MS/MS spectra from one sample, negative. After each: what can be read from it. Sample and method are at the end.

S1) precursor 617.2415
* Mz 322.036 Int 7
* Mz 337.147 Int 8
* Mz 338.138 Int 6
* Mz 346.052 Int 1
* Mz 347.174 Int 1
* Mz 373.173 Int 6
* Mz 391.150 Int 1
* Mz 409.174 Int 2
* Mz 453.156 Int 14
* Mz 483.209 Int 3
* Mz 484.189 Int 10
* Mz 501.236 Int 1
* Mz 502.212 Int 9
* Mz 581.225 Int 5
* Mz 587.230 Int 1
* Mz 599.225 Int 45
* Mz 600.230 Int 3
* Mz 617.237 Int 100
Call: Mass differences fit 2 H2O to 581.225. Tentative formulas, best first: C28H42O13P- (95% of fragment height). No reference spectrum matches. RT = 7.4 min

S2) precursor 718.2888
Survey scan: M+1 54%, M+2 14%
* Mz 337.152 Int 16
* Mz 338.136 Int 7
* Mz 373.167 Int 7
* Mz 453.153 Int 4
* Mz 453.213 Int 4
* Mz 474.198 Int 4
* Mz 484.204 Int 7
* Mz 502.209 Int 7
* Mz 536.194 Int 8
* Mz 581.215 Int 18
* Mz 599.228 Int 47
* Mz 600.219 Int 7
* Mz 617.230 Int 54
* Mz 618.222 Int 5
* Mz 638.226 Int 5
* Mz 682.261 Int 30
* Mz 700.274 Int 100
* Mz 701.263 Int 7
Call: Tentative formulas, best first: C39H44NO12- (94% of fragment height). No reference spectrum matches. RT = 7.4 min

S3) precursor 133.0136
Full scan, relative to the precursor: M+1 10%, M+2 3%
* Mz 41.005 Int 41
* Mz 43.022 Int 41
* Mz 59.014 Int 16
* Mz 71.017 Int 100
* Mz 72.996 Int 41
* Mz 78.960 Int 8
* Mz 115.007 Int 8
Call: Composition C4H5O5-; not identified further. This scan alone may not settle the call. Some main peaks are unassigned, so the spectrum may be mixed. RT = 7.5 min

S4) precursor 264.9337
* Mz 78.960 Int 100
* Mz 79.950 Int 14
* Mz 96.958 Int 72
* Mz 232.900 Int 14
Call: Likely inorganic or metal-containing ion. Confidence 0.80. RT = 7.5 min

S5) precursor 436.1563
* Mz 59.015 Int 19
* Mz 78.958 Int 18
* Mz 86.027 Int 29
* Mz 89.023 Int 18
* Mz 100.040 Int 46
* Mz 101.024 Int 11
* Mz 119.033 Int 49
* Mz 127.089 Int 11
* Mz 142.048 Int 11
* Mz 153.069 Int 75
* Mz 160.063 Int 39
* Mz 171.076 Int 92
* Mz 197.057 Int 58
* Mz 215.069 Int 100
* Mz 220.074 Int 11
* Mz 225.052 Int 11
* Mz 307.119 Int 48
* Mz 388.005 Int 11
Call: By mass alone: 127.089 C6H11N2O-, 100.040 C4H6NO2-. No confident formula. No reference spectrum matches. RT = 7.5 min

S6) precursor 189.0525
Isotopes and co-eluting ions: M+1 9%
* Mz 41.997 Int 4
* Mz 44.016 Int 3
* Mz 71.013 Int 6 = C3H3O2-
* Mz 73.040 Int 100 = C2H5N2O-
* Mz 74.026 Int 13 = C2H4NO2-
* Mz 78.961 Int 66
* Mz 88.042 Int 32 = C3H6NO2-
* Mz 99.055 Int 4
* Mz 101.072 Int 4
* Mz 138.926 Int 8
Call: Likely Glycyl-dl-aspartic acid, NCC(=O)NC(CC(=O)O)C(=O)O or a close isomer (C6H10N2O5, [M-H]-). Likely class: Carboxylic acids and derivatives. Confidence 0.79. RT = 7.5 min.
Structure candidates for C6H10N2O5 [M-H]-, most likely first: Glycyl-dl-aspartic acid, NCC(=O)NC(CC(=O)O)C(=O)O 79% | something else 21%

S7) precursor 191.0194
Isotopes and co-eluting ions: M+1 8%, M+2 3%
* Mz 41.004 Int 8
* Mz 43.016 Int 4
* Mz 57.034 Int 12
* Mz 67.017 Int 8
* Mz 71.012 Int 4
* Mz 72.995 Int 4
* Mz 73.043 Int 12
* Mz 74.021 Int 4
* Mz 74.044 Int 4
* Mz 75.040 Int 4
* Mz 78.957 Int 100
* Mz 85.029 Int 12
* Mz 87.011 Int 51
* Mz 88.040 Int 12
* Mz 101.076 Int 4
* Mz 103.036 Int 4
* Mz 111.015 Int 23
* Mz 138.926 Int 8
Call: Composition C6H7O7-; not identified further. This scan alone may not settle the call. Some main peaks are unassigned, so the spectrum may be mixed. RT = 7.5 min

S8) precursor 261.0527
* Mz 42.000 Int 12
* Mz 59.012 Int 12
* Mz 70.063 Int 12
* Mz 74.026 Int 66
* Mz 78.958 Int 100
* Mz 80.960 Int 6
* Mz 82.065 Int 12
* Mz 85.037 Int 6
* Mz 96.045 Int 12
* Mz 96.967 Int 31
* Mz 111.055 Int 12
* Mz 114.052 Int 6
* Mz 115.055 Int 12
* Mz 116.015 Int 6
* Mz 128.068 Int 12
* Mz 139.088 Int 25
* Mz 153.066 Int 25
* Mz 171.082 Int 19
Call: Likely inorganic or metal-containing ion. This scan alone may not settle the call. Confidence 0.78. RT = 7.5 min

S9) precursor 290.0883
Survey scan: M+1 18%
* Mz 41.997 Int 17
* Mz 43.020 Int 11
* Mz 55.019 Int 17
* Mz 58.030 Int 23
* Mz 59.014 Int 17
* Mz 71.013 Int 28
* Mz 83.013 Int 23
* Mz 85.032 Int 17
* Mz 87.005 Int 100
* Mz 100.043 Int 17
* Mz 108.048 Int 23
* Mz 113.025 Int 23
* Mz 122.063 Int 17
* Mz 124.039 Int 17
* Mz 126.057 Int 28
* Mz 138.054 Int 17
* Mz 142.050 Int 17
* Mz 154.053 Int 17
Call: Likely formula C11H17NO8 ([M-H]-, ion C11H16NO8-). RT = 7.5 min

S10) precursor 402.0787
* Mz 59.018 Int 4
* Mz 78.958 Int 34 = O3P-
* Mz 83.012 Int 6
* Mz 87.010 Int 100 = C3H3O3-
* Mz 96.047 Int 7
* Mz 108.046 Int 7 = C6H6NO-
* Mz 109.029 Int 10 = C6H5O2-
* Mz 110.986 Int 69 = CH4O4P-
* Mz 112.041 Int 4
* Mz 122.061 Int 4
* Mz 126.054 Int 6
* Mz 138.056 Int 15 = C7H8NO2-
* Mz 140.074 Int 4
* Mz 142.057 Int 14
* Mz 150.053 Int 8
* Mz 154.051 Int 10 = C7H8NO3-
* Mz 168.066 Int 6 = C8H10NO3-
* Mz 290.085 Int 90
Call: Ion formula probably C12H21NO12P-. Likely class: Organooxygen compounds. Confidence 0.83. RT = 7.5 min

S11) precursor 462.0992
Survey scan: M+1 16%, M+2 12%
* Mz 78.958 Int 25 = O3P-
* Mz 87.010 Int 3
* Mz 110.984 Int 3
* Mz 171.006 Int 100 = C3H8O6P-
* Mz 290.090 Int 10 = C11H16NO8-
Call: Likely formula C14H26NO14P ([M-H]-, ion C14H25NO14P-). Confidence 0.86. RT = 7.5 min.
Structure candidates for C14H26NO14P [M-H]-, most likely first: CC(=O)NC1C(O)CC(OP(=O)(O)OCC(O)CO)(C(=O)O)OC1C(O)C(O)CO (in silico) 17% | something else 83%

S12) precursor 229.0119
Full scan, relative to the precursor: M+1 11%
* Mz 62.966 Int 3
* Mz 78.958 Int 100 = O3P-
* Mz 96.968 Int 21 = H2O4P-
* Mz 138.984 Int 4
Call: [M-H]- of C5H11O8P; best candidate, uncertain: Ribose-5-phosphate, O=CC(O)C(O)C(O)COP(=O)(O)O. Confidence 0.54. RT = 7.5 min.
Structure candidates for C5H11O8P [M-H]-, most likely first: Ribose-5-phosphate, O=CC(O)C(O)C(O)COP(=O)(O)O 54% | Ribose 5-phosphate, O=P(O)(O)OCC1OC(O)C(O)C1O 8% | ribose 1-phosphate, O=P(O)(O)OC1OC(CO)C(O)C1O 6% | something else 32%

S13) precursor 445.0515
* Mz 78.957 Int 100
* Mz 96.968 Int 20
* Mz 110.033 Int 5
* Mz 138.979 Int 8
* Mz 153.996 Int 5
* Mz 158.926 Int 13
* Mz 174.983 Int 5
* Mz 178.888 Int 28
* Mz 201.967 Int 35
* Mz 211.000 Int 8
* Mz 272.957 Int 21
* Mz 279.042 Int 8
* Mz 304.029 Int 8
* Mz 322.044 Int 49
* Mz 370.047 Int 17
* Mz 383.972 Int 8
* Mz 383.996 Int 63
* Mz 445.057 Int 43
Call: Likely Cdp-ethanolamine, NCCOP(=O)(O)OP(=O)(O)OCC1OC(n2ccc(N)nc2=O)C(O)C1O (C11H20N4O11P2, [M-H]-). Some main peaks are unassigned, so the spectrum may be mixed. RT = 7.5 min

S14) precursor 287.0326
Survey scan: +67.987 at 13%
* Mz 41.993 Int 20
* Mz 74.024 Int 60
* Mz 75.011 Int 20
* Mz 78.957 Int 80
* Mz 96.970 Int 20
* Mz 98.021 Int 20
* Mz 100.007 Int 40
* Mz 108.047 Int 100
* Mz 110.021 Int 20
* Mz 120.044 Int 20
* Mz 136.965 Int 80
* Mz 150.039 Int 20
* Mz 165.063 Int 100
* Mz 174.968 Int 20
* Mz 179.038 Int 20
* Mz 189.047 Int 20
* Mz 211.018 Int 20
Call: By mass alone: 74.024 C2H4NO2-. Often a marker: 74.024 (glycinate); isomers are possible. No confident formula. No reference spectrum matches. RT = 7.5 min

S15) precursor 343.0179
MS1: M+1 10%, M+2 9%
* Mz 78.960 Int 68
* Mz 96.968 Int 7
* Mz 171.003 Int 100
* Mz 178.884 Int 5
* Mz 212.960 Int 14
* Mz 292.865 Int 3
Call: Possibly a dimer of the ion at 171.003. Tentative formulas, best first: C8H12N2O11P- (75% of fragment height). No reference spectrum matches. RT = 7.5 min

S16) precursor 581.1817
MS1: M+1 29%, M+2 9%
* Mz 87.006 Int 25
* Mz 112.042 Int 2
* Mz 154.058 Int 2
* Mz 170.043 Int 2
* Mz 220.074 Int 2
* Mz 272.075 Int 4
* Mz 290.085 Int 100
* Mz 291.084 Int 3
* Mz 308.102 Int 3
* Mz 323.028 Int 12 = C10H11O12-
* Mz 384.991 Int 2
* Mz 405.146 Int 2
* Mz 563.006 Int 2
* Mz 565.059 Int 4
* Mz 569.148 Int 3
* Mz 581.174 Int 14
Call: Ion formula probably C22H33N2O16-. Confidence 0.66. RT = 7.5 min

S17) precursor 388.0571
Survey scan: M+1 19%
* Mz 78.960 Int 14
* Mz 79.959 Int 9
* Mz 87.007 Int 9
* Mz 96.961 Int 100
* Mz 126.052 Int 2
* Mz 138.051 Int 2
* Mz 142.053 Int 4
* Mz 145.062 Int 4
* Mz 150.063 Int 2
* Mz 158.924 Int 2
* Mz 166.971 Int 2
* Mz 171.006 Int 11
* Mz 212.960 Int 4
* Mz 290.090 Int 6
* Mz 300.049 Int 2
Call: By mass alone: 87.007 C3H3O3-. No confident formula. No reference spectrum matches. RT = 7.5 min

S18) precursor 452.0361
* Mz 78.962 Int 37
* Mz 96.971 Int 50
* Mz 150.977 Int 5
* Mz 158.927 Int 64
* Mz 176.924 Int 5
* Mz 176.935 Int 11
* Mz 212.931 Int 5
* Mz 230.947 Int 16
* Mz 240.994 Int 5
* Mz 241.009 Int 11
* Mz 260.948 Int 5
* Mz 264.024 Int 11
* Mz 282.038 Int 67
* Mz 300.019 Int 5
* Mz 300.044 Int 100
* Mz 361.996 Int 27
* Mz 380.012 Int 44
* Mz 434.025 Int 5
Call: Likely inorganic or metal-containing ion. This scan alone may not settle the call. Confidence 0.77. RT = 7.5 min

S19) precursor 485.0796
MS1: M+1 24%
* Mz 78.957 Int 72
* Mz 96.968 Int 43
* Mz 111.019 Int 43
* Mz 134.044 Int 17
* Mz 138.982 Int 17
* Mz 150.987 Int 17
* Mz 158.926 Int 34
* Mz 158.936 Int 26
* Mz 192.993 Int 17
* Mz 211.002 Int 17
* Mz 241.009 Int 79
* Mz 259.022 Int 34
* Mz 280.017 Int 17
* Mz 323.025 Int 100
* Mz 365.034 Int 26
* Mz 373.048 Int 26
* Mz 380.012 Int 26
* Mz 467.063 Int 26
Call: Mass differences fit C6H10O5 to 323.025. By mass alone: 111.019 C4H3N2O2-. No confident formula. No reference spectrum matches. RT = 7.5 min

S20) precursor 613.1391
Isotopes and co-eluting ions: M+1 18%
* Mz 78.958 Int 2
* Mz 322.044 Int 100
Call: Likely CMP-N-acetyl-beta-neuraminate, CC(=O)NC1C(O)CC(OP(=O)(O)OCC2OC(n3ccc(N)nc3=O)C(O)C2O)(C(=O)O)OC1C(O)C(O)CO (C20H31N4O16P, [M-H]-). Likely class: Pyrimidine nucleotides. Confidence 0.75. RT = 7.5 min.
Structure candidates for C20H31N4O16P [M-H]-, most likely first: CMP-N-acetyl-beta-neuraminate, CC(=O)NC1C(O)CC(OP(=O)(O)OCC2OC(n3ccc(N)nc3=O)C(O)C2O)(C(=O)O)OC1C(O)C(O)CO 75% | something else 25%

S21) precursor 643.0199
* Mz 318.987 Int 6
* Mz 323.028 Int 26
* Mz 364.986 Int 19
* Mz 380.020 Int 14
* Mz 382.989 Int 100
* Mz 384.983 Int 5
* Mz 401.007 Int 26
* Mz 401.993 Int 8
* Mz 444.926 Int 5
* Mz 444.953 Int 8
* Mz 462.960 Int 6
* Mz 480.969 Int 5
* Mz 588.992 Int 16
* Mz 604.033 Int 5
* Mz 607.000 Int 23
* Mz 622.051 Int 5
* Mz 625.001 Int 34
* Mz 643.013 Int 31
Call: Ion formula probably C17H22N2NaO19P2-. Another ion of the same compound would help confirm this. Confidence 0.58. RT = 7.5 min

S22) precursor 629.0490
* Mz 96.970 Int 1 = H2O4P-
* Mz 111.023 Int 1
* Mz 158.920 Int 1
* Mz 238.893 Int 2
* Mz 272.943 Int 1
* Mz 272.957 Int 3
* Mz 305.017 Int 1
* Mz 323.033 Int 8
* Mz 384.983 Int 24
* Mz 385.976 Int 1
* Mz 406.006 Int 1
* Mz 464.948 Int 1
* Mz 517.025 Int 1
* Mz 563.040 Int 2 = C14H21N4O16P2- (loss of C4H2O)
* Mz 586.032 Int 1
* Mz 586.059 Int 1
* Mz 627.093 Int 1
* Mz 629.055 Int 100 = C18H23N4O17P2- precursor
Call: Ion formula probably C18H23N4O17P2-. Confidence 0.58. The spectrum may be mixed. RT = 7.5 min.
Structure candidates for C18H24N4O17P2 [M-H]-, most likely first: O=c1ccn(C2OC(COP(=O)(O)OP(=O)(O)OCC3OC(n4ccc(=O)[nH]c4=O)C(O)C3O)C(O)C2O)c(=O)[nH]1 30% | O=c1ccn(C2OC(COP(=O)(O)OC3C(O)C(CO)OC3n3ccc(=O)[nH]c3=O)C(O)C2OP(=O)(O)O)c(=O)[nH]1 4% | something else 66%

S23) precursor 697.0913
* Mz 96.970 Int 2 = H2O4P-
* Mz 259.020 Int 7
* Mz 259.029 Int 2
* Mz 323.025 Int 36
* Mz 324.026 Int 5
* Mz 373.054 Int 12
* Mz 384.986 Int 5
* Mz 402.996 Int 5
* Mz 408.984 Int 5
* Mz 426.990 Int 2
* Mz 427.004 Int 2
* Mz 453.025 Int 2
* Mz 455.076 Int 5
* Mz 535.027 Int 2
* Mz 565.046 Int 12
* Mz 573.026 Int 5
* Mz 669.011 Int 7
* Mz 697.092 Int 100 = C20H31N2O21P2- precursor
Call: Likely formula C20H32N2O21P2 ([M-H]-, ion C20H31N2O21P2-). Likely class: Pyrimidine nucleotides. Confidence 0.76. RT = 7.6 min

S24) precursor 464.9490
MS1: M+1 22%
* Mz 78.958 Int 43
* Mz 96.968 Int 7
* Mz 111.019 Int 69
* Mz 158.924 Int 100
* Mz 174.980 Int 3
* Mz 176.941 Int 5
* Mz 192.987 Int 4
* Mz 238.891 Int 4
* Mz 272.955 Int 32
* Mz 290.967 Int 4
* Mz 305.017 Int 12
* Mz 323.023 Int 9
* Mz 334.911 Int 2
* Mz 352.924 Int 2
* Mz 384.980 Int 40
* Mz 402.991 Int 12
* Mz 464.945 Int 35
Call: Likely inorganic or metal-containing ion. Confidence 0.80. RT = 7.6 min

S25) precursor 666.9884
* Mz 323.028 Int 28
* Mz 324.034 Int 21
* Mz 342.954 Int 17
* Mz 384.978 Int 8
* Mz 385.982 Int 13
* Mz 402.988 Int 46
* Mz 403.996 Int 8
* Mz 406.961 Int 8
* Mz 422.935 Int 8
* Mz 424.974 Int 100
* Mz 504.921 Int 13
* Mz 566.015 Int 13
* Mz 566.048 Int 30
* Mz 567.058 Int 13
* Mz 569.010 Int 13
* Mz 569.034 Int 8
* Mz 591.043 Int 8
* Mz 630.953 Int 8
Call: Ion formula probably C15H23N2NaO20P3-. Another ion of the same compound would help confirm this. RT = 7.6 min

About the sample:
Species: Homo sapiens
Mass spectrometer: ABI Sciex 6600 TripleTOF
Material: Cultured cells
Strain: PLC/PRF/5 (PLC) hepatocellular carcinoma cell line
Genotype: wild type
Run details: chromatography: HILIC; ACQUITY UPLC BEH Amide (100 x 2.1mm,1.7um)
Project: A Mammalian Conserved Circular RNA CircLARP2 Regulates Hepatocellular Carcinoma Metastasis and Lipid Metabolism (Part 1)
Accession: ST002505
